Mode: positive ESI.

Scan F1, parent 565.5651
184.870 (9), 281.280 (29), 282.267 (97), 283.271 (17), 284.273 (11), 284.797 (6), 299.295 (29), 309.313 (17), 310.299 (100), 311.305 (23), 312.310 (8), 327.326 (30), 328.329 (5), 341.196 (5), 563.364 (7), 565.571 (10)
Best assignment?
Candidate ion formulas, none certain: C36H73N2O2+ 0.16. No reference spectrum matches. Elutes at 432 s.

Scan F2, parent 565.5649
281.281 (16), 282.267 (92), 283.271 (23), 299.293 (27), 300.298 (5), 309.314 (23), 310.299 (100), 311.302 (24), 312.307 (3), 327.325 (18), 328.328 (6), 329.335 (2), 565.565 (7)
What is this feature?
Candidate ion formulas, none certain: C36H73N2O2+ 0.18. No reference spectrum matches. Elutes at 437 s.

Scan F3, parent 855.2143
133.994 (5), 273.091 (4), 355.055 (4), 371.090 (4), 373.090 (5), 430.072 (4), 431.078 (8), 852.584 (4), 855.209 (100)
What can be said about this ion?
Best ion formula, uncertain: C42H40NaO18+. Elutes at 458 s.
Assigned peaks: 273.091: C19H13O2+; 373.090: C17H18NaO8+; 855.209: precursor

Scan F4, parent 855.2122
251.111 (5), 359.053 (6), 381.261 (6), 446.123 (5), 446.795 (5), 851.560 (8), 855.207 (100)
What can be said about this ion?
Best ion formula, uncertain: C42H40NaO18+. A better scan would help confirm this. Elutes at 461 s.

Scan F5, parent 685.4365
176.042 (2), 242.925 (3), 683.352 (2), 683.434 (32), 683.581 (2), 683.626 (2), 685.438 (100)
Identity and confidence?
Best ion formula, uncertain: C42H63NaO4P+. This ion alone may not settle the call. Elutes at 502 s.

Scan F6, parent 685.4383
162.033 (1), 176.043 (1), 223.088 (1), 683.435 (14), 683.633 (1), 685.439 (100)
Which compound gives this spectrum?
Best ion formula, uncertain: C42H63NaO4P+. This ion alone may not settle the call. Elutes at 504 s.

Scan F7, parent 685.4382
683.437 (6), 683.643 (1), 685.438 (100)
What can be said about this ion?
Composition C42H63NaO4P+; not identified further. This ion alone may not settle the call. Elutes at 505 s.

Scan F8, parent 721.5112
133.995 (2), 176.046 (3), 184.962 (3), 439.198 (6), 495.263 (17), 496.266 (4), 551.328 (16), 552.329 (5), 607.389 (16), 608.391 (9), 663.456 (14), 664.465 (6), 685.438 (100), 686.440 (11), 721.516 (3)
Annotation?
Best ion formula, uncertain: C44H70N2O4P+. This ion alone may not settle the call. Much of the strong signal is not assigned to this ion. Elutes at 512 s.

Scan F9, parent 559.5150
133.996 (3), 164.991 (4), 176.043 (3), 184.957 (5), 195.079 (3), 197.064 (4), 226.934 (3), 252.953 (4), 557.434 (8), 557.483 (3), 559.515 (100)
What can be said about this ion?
Likely inorganic or metal-containing ion. A better scan would help confirm this. Elutes at 514 s.

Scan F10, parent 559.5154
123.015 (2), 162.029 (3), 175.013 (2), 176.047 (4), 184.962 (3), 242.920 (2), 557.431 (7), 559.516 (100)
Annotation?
Likely inorganic or metal-containing ion. A better scan would help confirm this. Elutes at 517 s.

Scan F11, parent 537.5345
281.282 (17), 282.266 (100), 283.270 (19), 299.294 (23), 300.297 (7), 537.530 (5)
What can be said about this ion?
Candidate ion formulas, none certain: C34H69N2O2+ 0.11. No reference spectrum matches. Elutes at 523 s.

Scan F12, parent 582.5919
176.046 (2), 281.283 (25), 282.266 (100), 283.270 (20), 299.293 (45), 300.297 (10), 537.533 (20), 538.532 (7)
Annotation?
Neutral losses: C2H7N to 537.533. Candidate ion formulas, none certain: C36H76N3O2+ 0.09. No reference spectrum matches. Elutes at 524 s.

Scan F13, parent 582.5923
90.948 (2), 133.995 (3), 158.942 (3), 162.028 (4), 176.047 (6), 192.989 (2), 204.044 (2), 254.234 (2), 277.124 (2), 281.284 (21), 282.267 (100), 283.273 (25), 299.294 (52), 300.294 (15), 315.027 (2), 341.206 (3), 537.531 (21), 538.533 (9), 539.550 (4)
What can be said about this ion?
Neutral losses: C2H7N to 537.531. Candidate ion formulas, none certain: C36H76N3O2+ 0.11. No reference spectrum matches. Elutes at 527 s.

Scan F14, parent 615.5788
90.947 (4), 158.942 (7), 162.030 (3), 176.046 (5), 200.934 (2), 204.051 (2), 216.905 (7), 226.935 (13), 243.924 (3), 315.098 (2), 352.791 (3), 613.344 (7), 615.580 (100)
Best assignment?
Likely inorganic or metal-containing ion. Elutes at 550 s.

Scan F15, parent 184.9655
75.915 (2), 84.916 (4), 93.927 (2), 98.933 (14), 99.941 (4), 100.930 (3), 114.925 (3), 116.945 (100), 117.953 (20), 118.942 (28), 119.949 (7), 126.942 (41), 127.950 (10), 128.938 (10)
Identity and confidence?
Likely inorganic or metal-containing ion. Elutes at 562 s.

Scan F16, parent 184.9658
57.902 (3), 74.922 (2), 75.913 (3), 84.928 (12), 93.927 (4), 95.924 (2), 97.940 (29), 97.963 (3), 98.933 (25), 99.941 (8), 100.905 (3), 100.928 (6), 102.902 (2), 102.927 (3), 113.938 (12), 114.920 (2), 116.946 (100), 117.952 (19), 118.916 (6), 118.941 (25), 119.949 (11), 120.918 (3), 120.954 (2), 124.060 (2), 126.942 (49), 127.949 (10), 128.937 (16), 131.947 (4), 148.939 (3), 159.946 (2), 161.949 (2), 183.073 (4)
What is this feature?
Likely inorganic or metal-containing ion. Elutes at 565 s.

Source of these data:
MS platform: impact HD
Run type: blank
Method: C18 reversed phase, positive ESI, Q-TOF (impact HD)
Dataset: Amycolatopsis sp AA4 - small dataset
